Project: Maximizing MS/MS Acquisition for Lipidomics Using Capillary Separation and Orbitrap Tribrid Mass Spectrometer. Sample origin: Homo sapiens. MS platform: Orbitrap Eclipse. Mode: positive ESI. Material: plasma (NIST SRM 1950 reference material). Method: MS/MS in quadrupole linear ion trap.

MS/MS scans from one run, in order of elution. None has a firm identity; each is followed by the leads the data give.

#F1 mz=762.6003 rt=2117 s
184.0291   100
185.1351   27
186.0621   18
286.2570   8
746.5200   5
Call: Ion formula probably C42H85NO8P+. A better scan would help confirm this.

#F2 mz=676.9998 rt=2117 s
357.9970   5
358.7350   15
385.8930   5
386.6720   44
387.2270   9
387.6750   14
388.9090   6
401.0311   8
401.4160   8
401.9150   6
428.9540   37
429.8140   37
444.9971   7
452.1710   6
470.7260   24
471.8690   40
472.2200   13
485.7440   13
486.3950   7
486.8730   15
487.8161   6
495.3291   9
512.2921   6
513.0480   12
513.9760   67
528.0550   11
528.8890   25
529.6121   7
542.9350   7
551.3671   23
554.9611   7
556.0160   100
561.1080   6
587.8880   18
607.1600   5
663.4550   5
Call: Reads as inorganic or metal-containing ion. A better scan would help confirm this. Estimated probability 0.78.

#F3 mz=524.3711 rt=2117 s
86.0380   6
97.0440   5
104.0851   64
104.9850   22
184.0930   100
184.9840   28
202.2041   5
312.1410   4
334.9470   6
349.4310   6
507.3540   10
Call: Ion formula C26H55NO7P+; adduct and structure open. A better scan would help confirm this.

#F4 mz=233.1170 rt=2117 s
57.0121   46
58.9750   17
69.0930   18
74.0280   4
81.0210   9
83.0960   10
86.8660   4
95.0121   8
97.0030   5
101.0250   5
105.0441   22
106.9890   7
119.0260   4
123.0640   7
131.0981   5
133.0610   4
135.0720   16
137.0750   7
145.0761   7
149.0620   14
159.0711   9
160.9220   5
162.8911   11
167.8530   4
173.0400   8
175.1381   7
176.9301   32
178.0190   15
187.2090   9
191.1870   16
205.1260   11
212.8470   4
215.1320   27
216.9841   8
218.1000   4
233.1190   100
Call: Unassigned.

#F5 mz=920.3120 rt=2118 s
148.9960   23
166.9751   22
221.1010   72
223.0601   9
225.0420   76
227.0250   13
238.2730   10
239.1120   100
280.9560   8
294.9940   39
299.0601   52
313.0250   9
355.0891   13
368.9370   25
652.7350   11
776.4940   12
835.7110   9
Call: Reads as siloxane background ion. A better scan would help confirm this. Estimated probability 0.93.

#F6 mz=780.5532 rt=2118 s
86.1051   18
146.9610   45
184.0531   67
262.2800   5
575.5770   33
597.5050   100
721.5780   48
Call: Ion formula probably C42H80NNaO8P+. This ion alone may not settle the call.

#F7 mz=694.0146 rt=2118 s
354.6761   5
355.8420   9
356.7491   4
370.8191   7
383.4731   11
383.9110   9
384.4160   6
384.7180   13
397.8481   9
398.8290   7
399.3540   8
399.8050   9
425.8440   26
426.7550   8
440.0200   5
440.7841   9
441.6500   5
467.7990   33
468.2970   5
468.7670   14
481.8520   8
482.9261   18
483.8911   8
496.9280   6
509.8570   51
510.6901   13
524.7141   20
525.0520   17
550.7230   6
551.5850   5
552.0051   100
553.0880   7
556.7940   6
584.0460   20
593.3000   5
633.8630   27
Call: Reads as inorganic or metal-containing ion. Estimated probability 0.65.

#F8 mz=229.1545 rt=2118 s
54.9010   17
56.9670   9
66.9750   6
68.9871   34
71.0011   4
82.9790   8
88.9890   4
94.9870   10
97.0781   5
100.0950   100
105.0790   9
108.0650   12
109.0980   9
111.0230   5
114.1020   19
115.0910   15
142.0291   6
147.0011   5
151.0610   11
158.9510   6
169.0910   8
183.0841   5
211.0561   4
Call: Ion formula probably C11H21N2O3+. A better scan would help confirm this. Some main peaks are unassigned, so the spectrum may be mixed.
